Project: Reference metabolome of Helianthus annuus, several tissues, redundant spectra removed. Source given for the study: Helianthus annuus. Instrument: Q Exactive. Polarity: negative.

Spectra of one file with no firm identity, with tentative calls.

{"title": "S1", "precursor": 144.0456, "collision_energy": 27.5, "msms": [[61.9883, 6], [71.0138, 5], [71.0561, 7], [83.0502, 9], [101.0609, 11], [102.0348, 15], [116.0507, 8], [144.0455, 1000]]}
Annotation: The ion is C9H6NO-.

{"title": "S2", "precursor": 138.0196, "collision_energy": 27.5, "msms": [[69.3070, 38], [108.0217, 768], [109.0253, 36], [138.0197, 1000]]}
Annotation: C6H4NO3-; most likely C6H5NO3 as [M-H]-. No structure assigned.

{"title": "S3", "precursor": 141.0922, "collision_energy": 27.5, "msms": [[59.0139, 341, "C2H3O2- (loss of C6H10)"], [68.9981, 226, "C3HO2- (loss of C5H12)"], [71.0035, 121], [80.0688, 53], [95.0138, 79], [95.0268, 62], [97.0297, 62, "C5H5O2- (loss of C3H8)"], [123.0084, 66], [141.0922, 1000, "C8H13O2- precursor"]]}
Annotation: C8H13O2-; most likely C8H14O2 as [M-H]-. No structure assigned. Estimated probability 0.88.

{"title": "S4", "precursor": 137.0244, "collision_energy": 27.5, "msms": [[93.0346, 1000, "C6H5O- (loss of CO2)"], [137.0244, 168, "C7H5O3- precursor"]]}
Annotation: [M-H]- of C7H6O3; best candidate, uncertain: Salicylic acid, O=C(O)c1ccccc1O. Estimated probability 0.52.
Ranked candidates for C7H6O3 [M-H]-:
  Salicylic acid, O=C(O)c1ccccc1O 0.52
  4-Hydroxybenzoic acid, O=C(O)c1ccc(O)cc1 0.18
  O=C(O)C1=CC(=CO)C=C1 0.05
  none of these 0.25

{"title": "S5", "precursor": 121.0296, "collision_energy": 27.5, "msms": [[93.0346, 78, "C6H5O- (loss of CO)"], [94.0299, 101], [101.9102, 20], [108.0213, 51, "C6H4O2-•"], [121.0296, 1000, "C7H5O2- precursor"]]}
Annotation: C7H5O2-; most likely C7H6O2 as [M-H]-. No structure assigned. Estimated probability 0.98.
Ranked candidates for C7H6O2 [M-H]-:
  2-Hydroxybenzaldehyde, O=Cc1ccccc1O 0.41
  3-Hydroxybenzaldehyde, O=Cc1cccc(O)c1 0.06
  none of these 0.53

{"title": "S6", "precursor": 117.0194, "collision_energy": 27.5, "msms": [[73.0295, 1000, "C3H5O2- (loss of CO2)"], [99.0088, 82, "C4H3O3- (loss of H2O)"], [117.0194, 120, "C4H5O4- precursor"]]}
Annotation: [M-H]- of C4H6O4, probably Succinic acid, O=C(O)CCC(=O)O. Estimated probability 0.73.
Ranked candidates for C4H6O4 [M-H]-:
  Succinic acid, O=C(O)CCC(=O)O 0.73
  none of these 0.27

{"title": "S7", "precursor": 115.0038, "collision_energy": 27.5, "msms": [[70.7790, 61], [70.7824, 122], [71.0138, 1000, "C3H3O2- (loss of CO2)"], [72.0171, 53], [90.4452, 60], [115.0035, 62, "C4H3O4- precursor"]]}
Annotation: C4H3O4-; most likely C4H4O4 as [M-H]-. No structure assigned. Estimated probability 0.97.
Ranked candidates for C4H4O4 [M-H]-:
  Fumaric acid, O=C(O)C=CC(=O)O 0.16
  3-hydroxy-4-oxobut-2-enoic acid, O=CC(O)=CC(=O)O 0.04
  none of these 0.80

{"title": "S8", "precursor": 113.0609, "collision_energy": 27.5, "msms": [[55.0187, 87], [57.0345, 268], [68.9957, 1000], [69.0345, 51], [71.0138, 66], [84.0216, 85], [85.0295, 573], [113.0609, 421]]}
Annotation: The ion is C6H9O2-.

{"title": "S9", "precursor": 1117.5428, "collision_energy": 27.5, "msms": [[85.0295, 171, "C4H5O2-"], [87.0087, 29, "C3H3O3-"], [89.0245, 27, "C3H5O3-"], [95.0140, 23, "C5H3O2-"], [99.0087, 22, "C4H3O3-"], [101.0244, 54, "C4H5O3-"], [113.0245, 107, "C5H5O3-"], [143.0349, 20, "C6H7O4-"], [161.0453, 25, "C6H9O5-"], [367.1243, 24], [471.3484, 23, "C30H47O4-"], [585.3786, 45], [647.3795, 95], [1117.5431, 1000, "C54H85O24- precursor"]]}
Annotation: Tentatively Lablaboside B, CC1OC(OC2C(OC3C(OC4CCC5(C)C(CCC6(C)C5CC=C5C7CC(C)(C)CCC7(C(=O)OC7OC(CO)C(O)C(O)C7O)CCC56C)C4(C)CO)OC(C(=O)O)C(O)C3O)OC(CO)C(O)C2O)C(O)C(O)C1O or a related isomer (C54H86O24, [M-H]-). Estimated probability 0.52.

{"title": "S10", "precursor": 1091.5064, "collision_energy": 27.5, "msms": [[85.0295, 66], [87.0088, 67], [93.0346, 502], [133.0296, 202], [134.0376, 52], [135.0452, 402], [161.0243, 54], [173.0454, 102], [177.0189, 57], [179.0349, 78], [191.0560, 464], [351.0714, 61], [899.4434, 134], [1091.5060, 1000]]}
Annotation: By mass alone: 93.0346 C6H5O-, 87.0088 C3H3O3-, 85.0295 C4H5O2-.

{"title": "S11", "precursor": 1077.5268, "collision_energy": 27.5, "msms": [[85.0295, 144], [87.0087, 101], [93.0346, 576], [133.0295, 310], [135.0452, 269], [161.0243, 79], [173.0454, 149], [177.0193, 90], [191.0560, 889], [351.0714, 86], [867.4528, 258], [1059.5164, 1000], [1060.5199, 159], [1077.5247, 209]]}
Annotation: By mass alone: 93.0346 C6H5O-, 87.0087 C3H3O3-, 85.0295 C4H5O2-.

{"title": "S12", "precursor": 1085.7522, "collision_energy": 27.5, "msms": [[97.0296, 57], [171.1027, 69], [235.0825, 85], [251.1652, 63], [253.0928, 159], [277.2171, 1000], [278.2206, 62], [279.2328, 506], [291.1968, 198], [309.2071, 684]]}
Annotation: By mass alone: 171.1027 C9H15O3-, 97.0296 C5H5O2-.

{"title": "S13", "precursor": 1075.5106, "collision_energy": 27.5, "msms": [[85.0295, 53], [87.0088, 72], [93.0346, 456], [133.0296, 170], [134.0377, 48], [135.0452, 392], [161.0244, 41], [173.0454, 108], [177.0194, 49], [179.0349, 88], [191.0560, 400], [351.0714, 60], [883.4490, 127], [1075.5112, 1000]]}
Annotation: By mass alone: 93.0346 C6H5O-, 87.0088 C3H3O3-, 85.0295 C4H5O2-.

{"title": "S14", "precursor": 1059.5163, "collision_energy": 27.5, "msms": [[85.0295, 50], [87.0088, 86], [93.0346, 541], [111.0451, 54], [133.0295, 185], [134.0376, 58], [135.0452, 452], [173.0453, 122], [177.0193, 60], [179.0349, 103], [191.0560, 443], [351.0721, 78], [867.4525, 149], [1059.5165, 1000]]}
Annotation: By mass alone: 111.0451 C6H7O2-, 93.0346 C6H5O-, 87.0088 C3H3O3-, 85.0295 C4H5O2-.

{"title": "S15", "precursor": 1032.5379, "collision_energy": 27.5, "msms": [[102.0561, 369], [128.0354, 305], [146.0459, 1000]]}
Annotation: By mass alone: 128.0354 C5H6NO3-, 102.0561 C4H8NO2-.
